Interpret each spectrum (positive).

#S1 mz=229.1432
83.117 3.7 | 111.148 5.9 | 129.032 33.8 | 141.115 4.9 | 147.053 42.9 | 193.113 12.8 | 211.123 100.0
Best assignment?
The ion is C12H21O4+. A better scan would help confirm this. Some main peaks are unassigned, so the spectrum may be mixed. Elutes at 7.7 min.

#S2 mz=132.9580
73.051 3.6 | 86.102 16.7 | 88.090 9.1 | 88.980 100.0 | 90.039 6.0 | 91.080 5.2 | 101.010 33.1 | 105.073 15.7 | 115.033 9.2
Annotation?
Likely inorganic or metal-containing ion. A better scan would help confirm this. Confidence 0.63. Elutes at 7.8 min.

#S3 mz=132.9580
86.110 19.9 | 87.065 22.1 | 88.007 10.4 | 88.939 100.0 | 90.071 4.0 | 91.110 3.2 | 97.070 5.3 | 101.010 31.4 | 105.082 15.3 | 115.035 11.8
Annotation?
Likely inorganic or metal-containing ion. A better scan would help confirm this. Confidence 0.61. Elutes at 7.7 min.

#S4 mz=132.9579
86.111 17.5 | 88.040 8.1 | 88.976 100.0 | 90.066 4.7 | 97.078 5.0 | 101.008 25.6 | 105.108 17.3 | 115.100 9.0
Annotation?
Likely inorganic or metal-containing ion. A better scan would help confirm this. Confidence 0.68. Elutes at 7.7 min.

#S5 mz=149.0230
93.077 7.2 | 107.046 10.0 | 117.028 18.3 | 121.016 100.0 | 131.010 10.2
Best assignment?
Tentative composition C8H5O3+. A better scan would help confirm this. Some main peaks are unassigned, so the spectrum may be mixed. Elutes at 7.7 min.

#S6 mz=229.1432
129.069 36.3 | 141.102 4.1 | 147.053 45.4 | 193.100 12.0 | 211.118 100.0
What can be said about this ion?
The ion is C12H21O4+. A better scan would help confirm this. Some main peaks are unassigned, so the spectrum may be mixed. Elutes at 7.8 min.

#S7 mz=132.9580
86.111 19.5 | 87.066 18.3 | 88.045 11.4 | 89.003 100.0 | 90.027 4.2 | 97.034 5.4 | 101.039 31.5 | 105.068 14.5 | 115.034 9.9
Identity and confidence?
Likely inorganic or metal-containing ion. A better scan would help confirm this. Confidence 0.62. Elutes at 7.7 min.

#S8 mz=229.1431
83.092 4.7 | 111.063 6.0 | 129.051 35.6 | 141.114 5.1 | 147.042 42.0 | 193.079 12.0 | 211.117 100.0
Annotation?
Tentative composition C12H21O4+. A better scan would help confirm this. Some main peaks are unassigned, so the spectrum may be mixed. Elutes at 7.8 min.

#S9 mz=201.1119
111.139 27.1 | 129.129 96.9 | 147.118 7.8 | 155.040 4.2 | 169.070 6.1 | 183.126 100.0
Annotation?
Tentative composition C10H17O4+. A better scan would help confirm this. Some main peaks are unassigned, so the spectrum may be mixed. Elutes at 7.7 min.

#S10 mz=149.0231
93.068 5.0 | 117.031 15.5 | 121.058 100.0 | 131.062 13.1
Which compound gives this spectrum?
Tentative composition C8H5O3+. A better scan would help confirm this. Some main peaks are unassigned, so the spectrum may be mixed. Elutes at 7.7 min.

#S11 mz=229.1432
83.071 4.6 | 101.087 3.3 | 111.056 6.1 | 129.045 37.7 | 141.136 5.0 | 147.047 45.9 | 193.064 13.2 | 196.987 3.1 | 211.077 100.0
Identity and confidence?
Tentative composition C12H21O4+. A better scan would help confirm this. Some main peaks are unassigned, so the spectrum may be mixed. Elutes at 7.8 min.

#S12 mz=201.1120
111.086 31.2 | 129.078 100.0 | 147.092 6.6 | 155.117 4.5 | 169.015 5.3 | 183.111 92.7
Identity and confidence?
Tentative composition C10H17O4+. A better scan would help confirm this. Some main peaks are unassigned, so the spectrum may be mixed. Elutes at 7.7 min.

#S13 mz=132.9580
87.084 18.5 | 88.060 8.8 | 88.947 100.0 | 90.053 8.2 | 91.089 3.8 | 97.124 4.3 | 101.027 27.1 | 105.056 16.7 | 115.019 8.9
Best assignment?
Likely inorganic or metal-containing ion. A better scan would help confirm this. Confidence 0.55. Elutes at 7.7 min.

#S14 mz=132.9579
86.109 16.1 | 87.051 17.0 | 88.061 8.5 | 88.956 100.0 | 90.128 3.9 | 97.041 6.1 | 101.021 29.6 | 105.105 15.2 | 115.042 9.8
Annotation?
Likely inorganic or metal-containing ion. A better scan would help confirm this. Confidence 0.64. Elutes at 7.7 min.

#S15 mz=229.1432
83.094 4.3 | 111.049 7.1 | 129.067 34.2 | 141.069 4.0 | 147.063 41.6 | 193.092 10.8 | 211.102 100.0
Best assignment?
Tentative composition C12H21O4+. A better scan would help confirm this. Some main peaks are unassigned, so the spectrum may be mixed. Elutes at 7.7 min.

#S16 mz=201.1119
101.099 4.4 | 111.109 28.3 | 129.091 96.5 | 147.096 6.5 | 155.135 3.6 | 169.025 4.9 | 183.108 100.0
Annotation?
Tentative composition C10H17O4+. A better scan would help confirm this. Some main peaks are unassigned, so the spectrum may be mixed. Elutes at 7.7 min.

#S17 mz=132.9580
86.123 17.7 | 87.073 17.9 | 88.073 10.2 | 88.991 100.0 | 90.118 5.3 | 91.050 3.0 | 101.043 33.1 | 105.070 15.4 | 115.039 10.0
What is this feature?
Likely inorganic or metal-containing ion. A better scan would help confirm this. Confidence 0.61. Elutes at 7.8 min.

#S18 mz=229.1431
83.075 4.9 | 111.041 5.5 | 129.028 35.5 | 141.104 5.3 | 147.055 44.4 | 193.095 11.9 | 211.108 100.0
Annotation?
The ion is C12H21O4+. A better scan would help confirm this. Some main peaks are unassigned, so the spectrum may be mixed. Elutes at 7.7 min.

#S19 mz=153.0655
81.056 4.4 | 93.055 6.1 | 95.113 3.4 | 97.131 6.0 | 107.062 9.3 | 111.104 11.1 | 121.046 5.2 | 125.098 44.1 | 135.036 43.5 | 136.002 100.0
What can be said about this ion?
The ion is C7H9N2O2+. A better scan would help confirm this. Some main peaks are unassigned, so the spectrum may be mixed. Elutes at 7.7 min.

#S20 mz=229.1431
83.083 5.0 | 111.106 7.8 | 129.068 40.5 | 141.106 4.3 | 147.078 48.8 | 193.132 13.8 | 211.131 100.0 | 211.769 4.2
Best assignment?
Likely formula C12H20O4 ([M+H]+, ion C12H21O4+). Some main peaks are unassigned, so the spectrum may be mixed. Elutes at 7.8 min.

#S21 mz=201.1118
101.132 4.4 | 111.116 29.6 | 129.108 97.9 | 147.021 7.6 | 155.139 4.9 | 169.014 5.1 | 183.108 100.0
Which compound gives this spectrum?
Tentative composition C10H17O4+. A better scan would help confirm this. Some main peaks are unassigned, so the spectrum may be mixed. Elutes at 7.7 min.

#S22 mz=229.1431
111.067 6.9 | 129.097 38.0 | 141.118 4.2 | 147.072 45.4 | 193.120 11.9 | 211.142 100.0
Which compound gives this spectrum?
Tentative composition C12H21O4+. A better scan would help confirm this. Some main peaks are unassigned, so the spectrum may be mixed. Elutes at 7.7 min.

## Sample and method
Source: Homo sapiens
Mass spectrometer: LTQ Orbitrap Velos (Thermo Scientific)
Material: maternal plasma
Study: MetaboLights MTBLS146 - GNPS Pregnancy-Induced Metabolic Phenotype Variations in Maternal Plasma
